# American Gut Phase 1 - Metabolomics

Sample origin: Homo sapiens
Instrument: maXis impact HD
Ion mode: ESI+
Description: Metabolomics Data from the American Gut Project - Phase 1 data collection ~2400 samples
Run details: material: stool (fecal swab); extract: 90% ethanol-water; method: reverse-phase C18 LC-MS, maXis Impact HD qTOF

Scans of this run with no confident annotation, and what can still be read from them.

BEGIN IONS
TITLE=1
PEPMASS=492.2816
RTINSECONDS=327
119.0853 20 C9H11+
133.1004 12
147.1160 6
175.1490 100 C13H19+
176.1518 22
193.1602 6
235.1641 8
295.1890 8
302.9782 5
405.1331 5
415.2341 29 C21H35O8+
416.2390 10
426.1348 8
442.1909 5
END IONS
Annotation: C23H42NO10+; most likely C23H38O10 as [M+NH4]+. No structure assigned. A better scan would help confirm this. (p = 0.87)

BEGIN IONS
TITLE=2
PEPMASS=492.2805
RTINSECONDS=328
119.0854 8 C9H11+
133.1041 7
171.1389 6 C10H19O2+
175.1479 100 C13H19+
176.1526 29
184.0753 8 C12H10NO+
295.1937 8
334.2798 7
353.2302 12
355.2117 10 C19H31O6+
415.2329 51 C21H35O8+
416.2361 17
435.2365 6
444.1524 8
END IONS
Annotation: C23H42NO10+; most likely C23H38O10 as [M+NH4]+. No structure assigned. A better scan would help confirm this. (p = 0.87)

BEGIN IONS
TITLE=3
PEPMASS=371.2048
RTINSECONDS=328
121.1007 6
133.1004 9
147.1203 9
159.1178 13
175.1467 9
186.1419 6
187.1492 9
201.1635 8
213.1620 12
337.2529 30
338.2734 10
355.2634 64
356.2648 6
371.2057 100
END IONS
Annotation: Fragments with one fitting formula: 159.1178 C12H15+.

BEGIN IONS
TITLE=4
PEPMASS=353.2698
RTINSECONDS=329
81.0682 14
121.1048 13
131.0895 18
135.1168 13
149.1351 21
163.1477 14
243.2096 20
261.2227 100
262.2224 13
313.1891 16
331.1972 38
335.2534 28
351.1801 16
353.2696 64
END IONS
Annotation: Likely the lipid MG 18:3 (C21H36O4, [M+H]+).

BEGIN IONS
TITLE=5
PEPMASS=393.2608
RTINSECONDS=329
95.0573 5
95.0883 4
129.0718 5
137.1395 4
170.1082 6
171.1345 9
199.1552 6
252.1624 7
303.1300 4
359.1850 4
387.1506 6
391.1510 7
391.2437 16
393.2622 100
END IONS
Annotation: Best ion formula, uncertain: C21H38NaO5+. Another ion of the same compound would help confirm this.

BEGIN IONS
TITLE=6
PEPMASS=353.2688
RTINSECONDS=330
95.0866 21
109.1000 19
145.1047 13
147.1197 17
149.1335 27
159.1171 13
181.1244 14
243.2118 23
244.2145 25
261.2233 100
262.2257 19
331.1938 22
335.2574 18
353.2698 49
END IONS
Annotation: The ion is C21H37O4+.

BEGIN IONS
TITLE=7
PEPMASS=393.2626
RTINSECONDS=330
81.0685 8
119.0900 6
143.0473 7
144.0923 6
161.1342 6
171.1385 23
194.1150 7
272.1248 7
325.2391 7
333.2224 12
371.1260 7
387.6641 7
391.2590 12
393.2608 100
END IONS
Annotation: Best ion formula, uncertain: C21H38NaO5+. Another ion of the same compound would help confirm this.

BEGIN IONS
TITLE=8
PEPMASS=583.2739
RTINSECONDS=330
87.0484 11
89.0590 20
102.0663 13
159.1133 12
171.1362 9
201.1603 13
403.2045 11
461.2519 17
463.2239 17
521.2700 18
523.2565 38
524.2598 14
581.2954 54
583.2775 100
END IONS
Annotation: Best ion formula, uncertain: C27H44NaO12+. A better scan would help confirm this.

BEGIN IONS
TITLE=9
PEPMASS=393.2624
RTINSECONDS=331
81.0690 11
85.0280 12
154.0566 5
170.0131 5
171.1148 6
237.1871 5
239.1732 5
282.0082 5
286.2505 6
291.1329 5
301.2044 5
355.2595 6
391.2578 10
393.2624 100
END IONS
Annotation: Best ion formula, uncertain: C21H38NaO5+. Another ion of the same compound would help confirm this.

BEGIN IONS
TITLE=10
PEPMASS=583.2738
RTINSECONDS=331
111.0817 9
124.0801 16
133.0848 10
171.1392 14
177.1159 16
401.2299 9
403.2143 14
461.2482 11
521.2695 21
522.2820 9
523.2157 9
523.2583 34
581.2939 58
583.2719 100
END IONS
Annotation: Best ion formula, uncertain: C27H44NaO12+. A better scan would help confirm this.

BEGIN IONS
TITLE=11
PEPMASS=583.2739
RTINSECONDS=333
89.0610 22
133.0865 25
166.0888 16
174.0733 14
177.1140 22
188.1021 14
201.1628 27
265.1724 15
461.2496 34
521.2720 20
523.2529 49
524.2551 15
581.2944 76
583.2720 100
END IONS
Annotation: Best ion formula, uncertain: C27H44NaO12+. A better scan would help confirm this.

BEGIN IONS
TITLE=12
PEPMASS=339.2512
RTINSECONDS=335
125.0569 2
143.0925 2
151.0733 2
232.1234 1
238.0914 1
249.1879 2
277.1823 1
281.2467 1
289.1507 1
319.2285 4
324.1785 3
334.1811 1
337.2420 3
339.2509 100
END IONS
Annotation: Best ion formula, uncertain: C18H36NaO4+. A better scan would help confirm this.

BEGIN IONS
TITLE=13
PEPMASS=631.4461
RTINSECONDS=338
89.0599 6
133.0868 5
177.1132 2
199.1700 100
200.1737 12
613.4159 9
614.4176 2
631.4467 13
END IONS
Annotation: Fragments with one fitting formula: 89.0599 C4H9O2+. Tentative formulas, best first: C40H59N2O4+ (77% of fragment height).

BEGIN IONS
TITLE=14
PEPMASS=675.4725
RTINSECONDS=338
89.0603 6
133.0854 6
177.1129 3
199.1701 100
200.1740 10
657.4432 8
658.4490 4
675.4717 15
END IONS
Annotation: [M+NH4]+ of C32H64O13; best candidate, uncertain: CCCCCCCCCC(=O)OCCOCCOCCOCCOCCOCCOCCOCCOCCOCCOCCO. Class: Fatty Acyls. What was isolated is the M+1 isotope of that ion. (p = 0.68)

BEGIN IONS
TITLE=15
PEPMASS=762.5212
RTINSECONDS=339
89.0600 8 C4H9O2+ from *CCOCCO
133.0855 11
177.1130 5
199.1701 100 C12H23O2+ from *CCOC(=O)CCCCCCCCC
200.1746 12
243.1918 2
745.4951 9 C36H73O15+
746.4995 3
762.5226 96 C36H76NO15+ precursor
END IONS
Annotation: [M+NH4]+ of C36H72O15, probably CCCCCCCCCC(=O)OCCOCCOCCOCCOCCOCCOCCOCCOCCOCCOCCOCCOCCO. Class: Fatty Acyls. (p = 0.73).
Chance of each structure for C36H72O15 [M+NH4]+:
  CCCCCCCCCC(=O)OCCOCCOCCOCCOCCOCCOCCOCCOCCOCCOCCOCCOCCO: 0.73
  not listed: 0.27
